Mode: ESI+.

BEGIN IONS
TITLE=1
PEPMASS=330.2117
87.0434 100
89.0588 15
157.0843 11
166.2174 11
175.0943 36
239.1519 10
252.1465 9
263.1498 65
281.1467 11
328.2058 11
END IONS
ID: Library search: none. No formula scored well. By mass alone: 89.0588 C4H9O2+, 87.0434 C4H7O2+. Commonly read as 89.0588 (polyethylene glycol unit), though other structures fit. RT 133 s.

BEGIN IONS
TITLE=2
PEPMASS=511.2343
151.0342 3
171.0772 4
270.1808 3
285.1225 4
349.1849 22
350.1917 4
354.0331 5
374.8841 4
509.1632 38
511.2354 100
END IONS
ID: Tentative composition C20H40NaO13+. This ion alone may not settle the call. RT 134 s.

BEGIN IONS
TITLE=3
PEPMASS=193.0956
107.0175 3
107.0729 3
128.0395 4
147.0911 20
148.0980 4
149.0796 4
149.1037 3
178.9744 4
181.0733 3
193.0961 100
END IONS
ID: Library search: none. No formula scored well. By mass alone: 147.0911 C9H11N2+. RT 140 s.

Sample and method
Sample origin: Homo sapiens
Mass spectrometer: maXis impact HD
Study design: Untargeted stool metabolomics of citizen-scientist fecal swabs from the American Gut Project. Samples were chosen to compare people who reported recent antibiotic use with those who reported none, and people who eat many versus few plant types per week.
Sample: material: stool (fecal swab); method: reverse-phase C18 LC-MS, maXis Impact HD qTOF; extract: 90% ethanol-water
Project: American Gut Phase 1 - Metabolomics
Keywords: human, stool, fecal, metabolome
Accession: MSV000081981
